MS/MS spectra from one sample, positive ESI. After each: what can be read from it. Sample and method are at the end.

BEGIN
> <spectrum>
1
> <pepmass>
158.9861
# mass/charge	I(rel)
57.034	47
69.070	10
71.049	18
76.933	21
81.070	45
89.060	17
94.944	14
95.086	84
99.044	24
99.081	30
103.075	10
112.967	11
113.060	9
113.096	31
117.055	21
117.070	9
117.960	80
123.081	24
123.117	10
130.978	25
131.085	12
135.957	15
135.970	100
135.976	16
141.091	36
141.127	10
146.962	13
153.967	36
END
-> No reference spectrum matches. Formula: undetermined. It comes off at 2089 s.

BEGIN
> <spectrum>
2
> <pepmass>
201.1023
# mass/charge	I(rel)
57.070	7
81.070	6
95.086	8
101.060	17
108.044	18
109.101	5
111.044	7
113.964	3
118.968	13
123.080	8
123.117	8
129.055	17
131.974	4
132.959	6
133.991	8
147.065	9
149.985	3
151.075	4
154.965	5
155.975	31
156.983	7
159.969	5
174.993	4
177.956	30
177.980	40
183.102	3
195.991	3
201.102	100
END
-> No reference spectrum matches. Formula: undetermined. Fragments with one fitting formula: 123.117 C9H15+, 123.080 C8H11O+, 109.101 C8H13+, 108.044 C6H6NO+, 95.086 C7H11+, 81.070 C6H9+, 57.070 C4H9+. It comes off at 2091 s.

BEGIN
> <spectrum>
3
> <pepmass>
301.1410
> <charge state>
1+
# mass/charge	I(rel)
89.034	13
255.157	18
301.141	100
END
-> The ion is C16H22NaO4+. This ion alone may not settle the call. It comes off at 1979 s.

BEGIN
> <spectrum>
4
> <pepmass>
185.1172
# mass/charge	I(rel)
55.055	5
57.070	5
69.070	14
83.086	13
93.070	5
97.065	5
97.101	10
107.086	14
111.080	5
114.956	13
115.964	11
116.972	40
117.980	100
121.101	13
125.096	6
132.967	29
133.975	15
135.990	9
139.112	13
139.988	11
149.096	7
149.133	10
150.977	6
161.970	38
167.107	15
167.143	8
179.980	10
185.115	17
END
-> Likely formula C10H16O3 ([M+H]+, ion C10H17O3+). Much of the strong signal is not assigned to this ion. It comes off at 2107 s.

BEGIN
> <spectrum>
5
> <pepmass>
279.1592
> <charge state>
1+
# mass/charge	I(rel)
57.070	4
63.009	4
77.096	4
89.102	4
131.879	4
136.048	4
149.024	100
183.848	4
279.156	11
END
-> Tentatively Diisobutyl phthalate, CC(C)COC(=O)c1ccccc1C(=O)OCC(C)C or a related isomer (C16H22O4, [M+H]+). Class: Benzene and substituted derivatives. Estimated probability 0.52. It comes off at 1984 s.
Peak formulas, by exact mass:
  279.156 precursor
  149.024 C8H5O3+ (C8H18O lost)
Chance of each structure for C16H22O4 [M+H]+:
  30% Dibutyl phthalate, CCCCOC(=O)c1ccccc1C(=O)OCCCC
  13% Diisobutyl phthalate, CC(C)COC(=O)c1ccccc1C(=O)OCC(C)C
  5% MEHP, CCCCC(CC)COC(=O)c1ccccc1C(=O)O
  3% Octyl hydrogen phthalate, CCCCCCCCOC(=O)c1ccccc1C(=O)O
  49% not listed

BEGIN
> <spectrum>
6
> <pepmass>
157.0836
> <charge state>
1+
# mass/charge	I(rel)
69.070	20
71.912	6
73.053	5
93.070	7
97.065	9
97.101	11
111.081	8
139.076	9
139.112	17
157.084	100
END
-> Tentative composition C6H14NaO3+. This spectrum alone may not be enough to confirm it. It comes off at 1907 s.

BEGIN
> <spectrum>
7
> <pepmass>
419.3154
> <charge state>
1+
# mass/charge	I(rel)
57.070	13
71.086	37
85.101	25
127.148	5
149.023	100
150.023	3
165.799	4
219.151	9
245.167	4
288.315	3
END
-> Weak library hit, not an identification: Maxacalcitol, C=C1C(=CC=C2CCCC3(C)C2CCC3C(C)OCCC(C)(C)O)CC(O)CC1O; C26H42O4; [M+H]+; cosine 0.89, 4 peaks. Ranked ion formulas (unconfirmed): C26H43O4+ (72% of fragment height). If C26H43O4+: assigned ions: 149.023 C8H5O3+, 127.148 C9H19+, 85.101 C6H13+, 71.086 C5H11+, 57.070 C4H9+. It comes off at 2008 s.

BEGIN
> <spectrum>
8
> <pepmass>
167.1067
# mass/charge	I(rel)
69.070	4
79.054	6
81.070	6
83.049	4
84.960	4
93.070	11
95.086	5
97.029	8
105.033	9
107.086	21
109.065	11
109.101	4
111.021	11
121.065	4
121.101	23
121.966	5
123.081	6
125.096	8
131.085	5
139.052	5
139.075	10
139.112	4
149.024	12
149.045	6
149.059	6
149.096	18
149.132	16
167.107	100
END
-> Likely formula C10H14O2 ([M+H]+, ion C10H15O2+). Estimated probability 0.74. It comes off at 2079 s.
Peak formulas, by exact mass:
  167.107 precursor
  149.096 C10H13O+ (H2O lost)
  139.112 C9H15O+ (CO lost)
  139.075 C8H11O2+ (C2H4 lost)
  131.085 C10H11+ (2 H2O lost)
  125.096 C8H13O+ (C2H2O lost)
  123.081 C8H11O+ (C2H4O lost)
  121.101 C9H13+ (CH2O2 lost)
  121.065 C8H9O+ (C2H6O lost)
  109.101 C8H13+ (C2H2O2 lost)
  109.065 C7H9O+ (C3H6O lost)
  107.086 C8H11+ (C2H4O2 lost)
  105.033 C7H5O+ (C3H10O lost)
  97.029 C5H5O2+ (C5H10 lost)
  95.086 C7H11+ (C3H4O2 lost)
  93.070 C7H9+ (C3H6O2 lost)
  83.049 C5H7O+ (C5H8O lost)
  81.070 C6H9+ (C4H6O2 lost)
  79.054 C6H7+ (C4H8O2 lost)
  69.070 C5H9+ (C5H6O2 lost)

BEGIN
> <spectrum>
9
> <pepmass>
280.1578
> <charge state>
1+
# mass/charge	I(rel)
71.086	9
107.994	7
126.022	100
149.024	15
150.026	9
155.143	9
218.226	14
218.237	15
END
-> [M+H]+ of C12H25NO4S; probably Tau-C10:0, CCCCCCCCCC(=O)NCCS(=O)(=O)O or a near isomer. Estimated probability 0.70. It comes off at 1896 s.
Peak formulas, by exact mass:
  155.143 C10H19O+ (C2H7NO3S lost)
  126.022 C2H8NO3S+ (C10H18O lost)
  71.086 C5H11+
Chance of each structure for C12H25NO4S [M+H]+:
  31% Tau-C10:0, CCCCCCCCCC(=O)NCCS(=O)(=O)O
  69% not listed

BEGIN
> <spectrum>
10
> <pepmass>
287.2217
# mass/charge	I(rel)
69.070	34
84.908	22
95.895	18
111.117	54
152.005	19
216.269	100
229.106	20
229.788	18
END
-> Tentative composition C16H31O4+. It comes off at 2060 s.

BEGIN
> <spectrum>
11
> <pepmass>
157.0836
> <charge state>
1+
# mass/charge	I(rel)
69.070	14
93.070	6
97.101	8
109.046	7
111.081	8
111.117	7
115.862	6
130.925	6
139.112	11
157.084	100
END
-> Tentative composition C6H14NaO3+. This spectrum alone may not be enough to confirm it. It comes off at 1950 s.

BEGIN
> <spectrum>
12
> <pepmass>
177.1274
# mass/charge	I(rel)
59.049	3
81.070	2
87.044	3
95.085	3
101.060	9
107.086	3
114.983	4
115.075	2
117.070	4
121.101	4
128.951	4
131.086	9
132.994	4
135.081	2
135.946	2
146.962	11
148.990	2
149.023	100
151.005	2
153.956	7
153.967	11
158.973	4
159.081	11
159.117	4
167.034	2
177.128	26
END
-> Tentative composition C12H17O+. This spectrum alone may not be enough to confirm it. Much of the strong signal is not assigned to this ion. It comes off at 2110 s.

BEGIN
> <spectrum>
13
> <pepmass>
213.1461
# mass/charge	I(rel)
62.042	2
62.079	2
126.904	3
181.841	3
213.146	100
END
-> The ion is C10H22NaO3+. This ion alone may not settle the call. It comes off at 2061 s.

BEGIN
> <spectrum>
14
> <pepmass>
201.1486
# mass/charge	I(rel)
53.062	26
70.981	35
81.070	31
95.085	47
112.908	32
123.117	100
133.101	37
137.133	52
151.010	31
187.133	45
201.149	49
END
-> Likely formula C11H20O3 ([M+H]+, ion C11H21O3+). Estimated probability 0.87. It comes off at 1940 s.
Peak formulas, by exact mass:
  201.149 precursor
  187.133 C10H19O3+ (CH2 lost)
  137.133 C10H17+ (CH2O2 + H2O lost)
  133.101 C10H13+ (CH8O3 lost)
  123.117 C9H15+ (C2H6O3 lost)
  95.085 C7H11+ (C4H10O3 lost)
  81.070 C6H9+ (C5H12O3 lost)

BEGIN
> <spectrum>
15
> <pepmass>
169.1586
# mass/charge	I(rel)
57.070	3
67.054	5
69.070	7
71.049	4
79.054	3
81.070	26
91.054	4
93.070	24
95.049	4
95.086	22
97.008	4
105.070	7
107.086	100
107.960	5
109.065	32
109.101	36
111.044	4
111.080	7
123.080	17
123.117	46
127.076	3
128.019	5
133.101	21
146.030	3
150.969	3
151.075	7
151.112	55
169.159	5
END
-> Likely formula C11H20O ([M+H]+, ion C11H21O+). Estimated probability 0.85. It comes off at 2099 s.
Peak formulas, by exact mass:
  169.159 precursor
  123.117 C9H15+ (C2H6O lost)
  111.080 C7H11O+ (C4H10 lost)
  109.101 C8H13+ (C3H8O lost)
  107.086 C8H11+ (C3H10O lost)
  95.086 C7H11+ (C4H10O lost)
  81.070 C6H9+ (C5H12O lost)
  69.070 C5H9+ (C6H12O lost)
  67.054 C5H7+ (C6H14O lost)
Chance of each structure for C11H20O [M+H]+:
  5% 4,8-Dimethylnona-3,7-dien-2-ol, CC(C)=CCCC(C)=CC(C)O
  5% 5,7-dimethylnon-5-en-2-one, CCC(C)C=C(C)CCC(C)=O
  5% 6,8-dimethylnon-5-en-2-one, CC(=O)CCC=C(C)CC(C)C
  5% 5-methyldec-5-en-2-one, CCCCC=C(C)CCC(C)=O
  80% not listed

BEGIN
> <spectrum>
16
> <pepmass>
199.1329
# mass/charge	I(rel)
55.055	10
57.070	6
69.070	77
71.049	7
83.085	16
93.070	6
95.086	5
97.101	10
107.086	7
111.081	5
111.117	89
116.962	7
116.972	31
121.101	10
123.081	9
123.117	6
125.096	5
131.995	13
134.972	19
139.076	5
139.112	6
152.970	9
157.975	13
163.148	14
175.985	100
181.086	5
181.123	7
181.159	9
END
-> The ion is C11H19O3+. Estimated probability 0.99. It comes off at 2093 s.
Peak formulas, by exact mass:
  181.123 C11H17O2+ (H2O lost)
  139.112 C9H15O+ (C2H4O2 lost)
  139.076 C8H11O2+ (C3H8O lost)
  125.096 C8H13O+ (C3H6O2 lost)
  123.117 C9H15+ (C2H4O3 lost)
  123.081 C8H11O+ (C3H8O2 lost)
  121.101 C9H13+ (C2H6O3 lost)
  111.117 C8H15+ (C3H4O3 lost)
  111.081 C7H11O+ (C4H8O2 lost)
  107.086 C8H11+ (C3H8O3 lost)
  97.101 C7H13+ (C4H6O3 lost)
  95.086 C7H11+ (C4H8O3 lost)
  93.070 C7H9+ (C4H10O3 lost)
  83.085 C6H11+ (C5H8O3 lost)
  71.049 C4H7O+ (C7H12O2 lost)
  69.070 C5H9+ (C6H10O3 lost)
  57.070 C4H9+ (C7H10O3 lost)
  55.055 C4H7+ (C7H12O3 lost)

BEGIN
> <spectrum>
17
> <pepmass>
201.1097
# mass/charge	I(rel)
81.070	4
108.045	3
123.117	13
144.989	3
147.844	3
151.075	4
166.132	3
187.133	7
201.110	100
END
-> Tentative composition C8H18NaO4+. This spectrum alone may not be enough to confirm it. It comes off at 2006 s.

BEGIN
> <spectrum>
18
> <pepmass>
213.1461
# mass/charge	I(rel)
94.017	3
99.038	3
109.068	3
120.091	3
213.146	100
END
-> The ion is C10H22NaO3+. This ion alone may not settle the call. It comes off at 1979 s.

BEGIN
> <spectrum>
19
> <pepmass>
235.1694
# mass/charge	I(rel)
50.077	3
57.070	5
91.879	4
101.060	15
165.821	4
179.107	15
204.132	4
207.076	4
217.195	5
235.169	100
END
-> Tentative composition C15H23O2+. A better scan would help confirm this. Estimated probability 0.88. It comes off at 2079 s.
Peak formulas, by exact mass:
  235.169 precursor
  179.107 C11H15O2+ (C4H8 lost)
  101.060 C5H9O2+ (C10H14 lost)
  57.070 C4H9+ (C11H14O2 lost)

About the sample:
Source given for the study: environmental samples
Sample: extract: PPL solid-phase extraction; method: laboratory 24; material: algae extract 45% in marine DOM
Title: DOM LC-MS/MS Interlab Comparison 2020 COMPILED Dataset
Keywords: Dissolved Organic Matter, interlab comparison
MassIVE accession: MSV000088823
